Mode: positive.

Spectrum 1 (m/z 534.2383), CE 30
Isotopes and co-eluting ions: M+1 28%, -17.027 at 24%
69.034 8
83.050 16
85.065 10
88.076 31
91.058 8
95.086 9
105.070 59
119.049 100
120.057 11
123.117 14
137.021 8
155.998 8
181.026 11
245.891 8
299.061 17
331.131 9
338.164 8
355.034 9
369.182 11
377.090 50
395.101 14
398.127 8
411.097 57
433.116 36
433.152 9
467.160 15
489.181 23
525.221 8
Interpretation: Neutral losses: C2H7N to 489.181. Small ions: 105.070 C8H9+, 95.086 C7H11+, 88.076 C4H10NO+, 85.065 C5H9O+, 83.050 C5H7O+, 69.034 C4H5O+. Eluted at 4.4 min.

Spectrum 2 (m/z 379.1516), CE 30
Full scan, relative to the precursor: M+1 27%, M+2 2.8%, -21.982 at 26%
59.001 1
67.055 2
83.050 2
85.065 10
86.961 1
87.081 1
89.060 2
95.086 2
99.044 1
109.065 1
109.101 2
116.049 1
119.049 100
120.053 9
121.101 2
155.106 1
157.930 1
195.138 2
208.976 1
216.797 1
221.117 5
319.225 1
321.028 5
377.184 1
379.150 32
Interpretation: Likely formula C21H24O5 ([M+Na]+, ion C21H24NaO5+). Class: Benzene and substituted derivatives. (p = 0.82). Eluted at 4.4 min.
Fragment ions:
379.150 C21H24NaO5+ precursor
221.117 C13H17O3+
119.049 C8H7O+
85.065 C5H9O+

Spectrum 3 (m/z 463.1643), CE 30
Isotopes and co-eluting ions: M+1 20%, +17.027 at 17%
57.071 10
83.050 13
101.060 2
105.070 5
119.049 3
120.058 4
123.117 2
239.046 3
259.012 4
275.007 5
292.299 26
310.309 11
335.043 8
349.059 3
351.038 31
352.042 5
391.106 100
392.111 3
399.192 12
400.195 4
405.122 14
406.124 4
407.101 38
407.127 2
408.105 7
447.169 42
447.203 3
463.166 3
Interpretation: Best ion formula, uncertain: C20H33O8P2+. A better scan would help confirm this. (p = 0.73). Eluted at 4.4 min.
Candidates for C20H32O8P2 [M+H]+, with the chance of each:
10% COP1(=O)OCC2(CO1)COP(=O)(Oc1ccc(C(C)(C)C)cc1C(C)(C)C)OC2 (in silico)
90% something else
Fragment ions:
463.166 C20H33O8P2+ precursor
407.101 C16H25O8P2+ loss of C4H8
405.122 C17H27O7P2+ loss of C3H6O
391.106 C16H25O7P2+ loss of C4H8O
105.070 C8H9+
83.050 C5H7O+
57.071 C4H9+

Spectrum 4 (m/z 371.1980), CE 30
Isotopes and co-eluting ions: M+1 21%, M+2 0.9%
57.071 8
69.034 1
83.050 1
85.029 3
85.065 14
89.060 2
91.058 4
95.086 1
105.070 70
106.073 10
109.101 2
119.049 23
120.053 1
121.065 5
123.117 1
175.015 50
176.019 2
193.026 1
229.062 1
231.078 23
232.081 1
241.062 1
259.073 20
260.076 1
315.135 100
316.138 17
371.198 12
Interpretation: Small ions: 121.065 C8H9O+, 105.070 C8H9+, 85.065 C5H9O+. Eluted at 4.4 min.

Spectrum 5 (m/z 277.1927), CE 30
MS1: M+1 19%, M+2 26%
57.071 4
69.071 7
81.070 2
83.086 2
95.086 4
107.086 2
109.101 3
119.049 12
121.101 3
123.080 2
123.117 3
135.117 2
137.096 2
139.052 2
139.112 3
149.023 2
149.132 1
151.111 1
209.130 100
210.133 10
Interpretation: Neutral losses: C5H8 to 209.130. Candidate ion formulas, none certain: C14H30O3P+ 0.70. Top candidate: [M+H]+ of C14H29O3P. Under C14H30O3P+: fragments: 209.130 C9H22O3P+, 69.071 C5H9+. Eluted at 4.4 min.

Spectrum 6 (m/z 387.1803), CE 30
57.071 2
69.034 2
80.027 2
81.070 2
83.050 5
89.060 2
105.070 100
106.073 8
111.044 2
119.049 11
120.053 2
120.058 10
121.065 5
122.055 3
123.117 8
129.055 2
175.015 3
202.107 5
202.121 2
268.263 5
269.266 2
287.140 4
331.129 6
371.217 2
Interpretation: Likely formula C22H26O6 ([M+H]+, ion C22H27O6+). (p = 0.80) The spectrum may be mixed. Eluted at 4.4 min.
Candidates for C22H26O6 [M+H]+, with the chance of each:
50% Cc1ccc(C2OC3COC(c4ccc(C)cc4)OC3C(C(O)CO)O2)cc1
4% Cc1ccc(C2OCC(C(O)C(O)C3COC(c4ccc(C)cc4)O3)O2)cc1
46% something else
Fragment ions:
121.065 C8H9O+
120.058 C8H8O+•
119.049 C8H7O+
105.070 C8H9+
83.050 C5H7O+

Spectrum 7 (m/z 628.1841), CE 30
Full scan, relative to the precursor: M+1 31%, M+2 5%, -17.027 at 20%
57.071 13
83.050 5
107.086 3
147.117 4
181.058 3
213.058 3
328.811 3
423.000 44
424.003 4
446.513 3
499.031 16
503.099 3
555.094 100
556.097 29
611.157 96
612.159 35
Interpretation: Candidate ion formulas, none certain: C29H33F3NO9S+ 0.14. Eluted at 4.4 min.

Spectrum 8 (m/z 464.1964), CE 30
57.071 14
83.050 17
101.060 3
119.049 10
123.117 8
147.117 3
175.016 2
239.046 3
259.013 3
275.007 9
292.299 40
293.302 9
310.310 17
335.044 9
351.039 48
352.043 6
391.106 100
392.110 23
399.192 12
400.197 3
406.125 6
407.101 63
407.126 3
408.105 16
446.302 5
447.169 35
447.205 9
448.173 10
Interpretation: Small ions: 83.050 C5H7O+. The spectrum may be mixed. Eluted at 4.5 min.

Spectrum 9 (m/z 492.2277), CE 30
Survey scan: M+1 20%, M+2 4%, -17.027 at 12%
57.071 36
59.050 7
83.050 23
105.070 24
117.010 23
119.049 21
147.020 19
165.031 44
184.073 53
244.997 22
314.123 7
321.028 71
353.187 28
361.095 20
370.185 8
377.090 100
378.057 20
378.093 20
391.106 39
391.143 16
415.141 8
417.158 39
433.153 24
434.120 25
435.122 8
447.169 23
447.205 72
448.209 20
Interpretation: Small ions: 105.070 C8H9+, 83.050 C5H7O+. Eluted at 4.5 min.

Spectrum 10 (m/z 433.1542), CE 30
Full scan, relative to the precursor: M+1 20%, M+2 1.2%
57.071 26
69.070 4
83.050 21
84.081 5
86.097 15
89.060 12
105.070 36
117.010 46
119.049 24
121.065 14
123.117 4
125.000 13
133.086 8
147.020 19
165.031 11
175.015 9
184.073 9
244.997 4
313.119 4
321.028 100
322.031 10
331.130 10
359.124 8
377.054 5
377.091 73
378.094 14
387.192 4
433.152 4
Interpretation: Small ions: 133.086 C6H13O3+, 121.065 C8H9O+, 105.070 C8H9+, 89.060 C4H9O2+, 86.097 C5H12N+, 83.050 C5H7O+. Eluted at 4.5 min.

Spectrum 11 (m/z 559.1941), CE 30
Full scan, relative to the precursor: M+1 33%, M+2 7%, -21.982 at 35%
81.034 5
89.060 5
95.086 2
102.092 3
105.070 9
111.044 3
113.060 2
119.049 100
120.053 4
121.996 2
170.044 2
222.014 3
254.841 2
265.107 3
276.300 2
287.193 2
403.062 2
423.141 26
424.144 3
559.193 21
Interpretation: Likely formula C30H32O9 ([M+Na]+, ion C30H32NaO9+). Class: Benzene and substituted derivatives. (p = 0.82). Eluted at 4.5 min.
Fragment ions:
559.193 C30H32NaO9+ precursor
423.141 C22H24NaO7+
119.049 C8H7O+
105.070 C8H9+
89.060 C4H9O2+
81.034 C5H5O+

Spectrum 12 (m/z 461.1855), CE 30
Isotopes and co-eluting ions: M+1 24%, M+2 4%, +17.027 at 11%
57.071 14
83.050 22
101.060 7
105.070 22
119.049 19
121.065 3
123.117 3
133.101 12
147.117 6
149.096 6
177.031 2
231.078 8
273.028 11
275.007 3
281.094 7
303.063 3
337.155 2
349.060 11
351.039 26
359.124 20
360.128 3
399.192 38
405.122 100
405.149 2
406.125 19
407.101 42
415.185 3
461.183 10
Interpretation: Small ions: 149.096 C10H13O+, 147.117 C11H15+, 133.101 C10H13+, 105.070 C8H9+, 101.060 C5H9O2+, 83.050 C5H7O+. Eluted at 4.5 min.

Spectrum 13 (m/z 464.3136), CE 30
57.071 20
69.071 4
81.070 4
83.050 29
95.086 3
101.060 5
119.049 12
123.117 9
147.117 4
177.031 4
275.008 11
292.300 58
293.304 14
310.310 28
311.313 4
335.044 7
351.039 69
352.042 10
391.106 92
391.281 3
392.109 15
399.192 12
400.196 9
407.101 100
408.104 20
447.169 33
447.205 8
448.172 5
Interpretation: Small ions: 83.050 C5H7O+. The spectrum may be mixed. Eluted at 4.5 min.

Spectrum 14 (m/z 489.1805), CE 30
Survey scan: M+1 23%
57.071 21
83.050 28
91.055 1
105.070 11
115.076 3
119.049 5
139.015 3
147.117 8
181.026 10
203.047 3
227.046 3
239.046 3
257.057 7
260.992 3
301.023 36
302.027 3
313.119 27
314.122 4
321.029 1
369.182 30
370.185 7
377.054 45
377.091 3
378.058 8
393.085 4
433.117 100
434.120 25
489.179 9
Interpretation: Small ions: 147.117 C11H15+, 105.070 C8H9+, 83.050 C5H7O+. Eluted at 4.5 min.

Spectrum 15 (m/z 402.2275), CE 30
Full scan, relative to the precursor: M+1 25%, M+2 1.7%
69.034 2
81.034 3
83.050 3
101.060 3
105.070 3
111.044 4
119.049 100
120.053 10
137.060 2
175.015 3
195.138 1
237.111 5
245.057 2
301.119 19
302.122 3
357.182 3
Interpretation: Best ion formula, uncertain: C23H32NO5+. (p = 0.75). Eluted at 4.5 min.
Fragment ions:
119.049 C8H7O+

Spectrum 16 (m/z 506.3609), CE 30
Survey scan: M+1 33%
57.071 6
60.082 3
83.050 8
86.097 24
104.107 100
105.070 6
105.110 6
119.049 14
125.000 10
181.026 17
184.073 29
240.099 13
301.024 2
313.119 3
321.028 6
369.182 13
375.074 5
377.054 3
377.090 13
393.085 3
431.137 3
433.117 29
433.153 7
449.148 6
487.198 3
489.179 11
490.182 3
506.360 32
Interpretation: Likely formula C26H52NO6P ([M+H]+, ion C26H53NO6P+). Class: Glycerophospholipids. (p = 0.98). Eluted at 4.5 min.
Fragment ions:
506.360 C26H53NO6P+ precursor
240.099 C8H19NO5P+
184.073 C5H15NO4P+
181.026 C5H10O5P+
125.000 C2H6O4P+
119.049 C8H7O+
105.070 C8H9+
104.107 C5H14NO+
86.097 C5H12N+
83.050 C5H7O+
57.071 C4H9+

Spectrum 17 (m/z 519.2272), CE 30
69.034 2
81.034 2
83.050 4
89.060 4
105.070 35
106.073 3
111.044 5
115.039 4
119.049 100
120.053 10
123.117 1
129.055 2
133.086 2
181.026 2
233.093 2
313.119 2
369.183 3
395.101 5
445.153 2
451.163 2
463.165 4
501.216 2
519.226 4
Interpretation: Small ions: 111.044 C6H7O2+, 105.070 C8H9+. The spectrum may be mixed. Eluted at 4.5 min.

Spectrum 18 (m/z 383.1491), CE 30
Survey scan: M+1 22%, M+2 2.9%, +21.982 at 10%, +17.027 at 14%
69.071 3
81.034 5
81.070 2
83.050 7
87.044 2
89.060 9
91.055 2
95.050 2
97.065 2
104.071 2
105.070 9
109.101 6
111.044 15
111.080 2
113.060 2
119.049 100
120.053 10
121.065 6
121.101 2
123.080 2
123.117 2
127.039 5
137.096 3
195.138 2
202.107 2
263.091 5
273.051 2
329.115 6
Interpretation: Likely formula C22H22O6 ([M+H]+, ion C22H23O6+). (p = 0.86). Eluted at 4.5 min.
Candidates, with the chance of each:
23% Cc1ccc(C(=O)OC2COC3C(OC(=O)c4ccc(C)cc4)COC23)cc1 as [M+H]+
4% Cc1ccc(C(=O)OC2OC3COC(c4ccc(C)cc4)OC3C(O)C2O)cc1 as [M+H-H2O]+
4% Cc1ccccc1C(=O)OC1COC2C(OC(=O)c3ccccc3C)COC12 as [M+H]+
3% Cc1ccc(C(=O)OC2COC3C2OC2OC(c4ccc(C)cc4)OC23)cc1 as [M+H]+ (in silico)
66% something else
Fragment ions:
263.091 C14H15O5+
127.039 C6H7O3+
121.065 C8H9O+
119.049 C8H7O+
111.044 C6H7O2+
109.101 C8H13+
105.070 C8H9+
83.050 C5H7O+
81.034 C5H5O+

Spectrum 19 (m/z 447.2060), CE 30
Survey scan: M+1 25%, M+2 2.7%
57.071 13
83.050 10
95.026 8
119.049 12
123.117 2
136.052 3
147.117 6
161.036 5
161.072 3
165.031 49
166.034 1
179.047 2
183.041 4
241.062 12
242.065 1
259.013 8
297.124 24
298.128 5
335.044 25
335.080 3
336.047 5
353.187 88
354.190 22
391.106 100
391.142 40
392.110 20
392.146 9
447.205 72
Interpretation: Small ions: 147.117 C11H15+, 83.050 C5H7O+. Eluted at 4.5 min.

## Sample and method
Sample origin: Cricetulus griseus
MS platform: Thermo Q Exactive Orbitrap
Study design: Lipidomics of Golgi membrane from Chinese hamster ovary cells to detect short acyl chain phosphatidylcholines. The finding suggests how short phosphatidic acid and diacylglycerol could be generated for COPI vesicle fission. Only one run is present, so there is no comparison.
Material: Golgi membrane from CHO cells
Extract: acidified chloroform/methanol (1:2)
This injection: Golgi membrane sample; chromatography: Reversed phase; ACQUITY BEH C8 column (2.1 × 100 mm, 1.7 µm)
Data set: Analysis of short chain phosphatidylcholine (PC) on the Golgi membrane
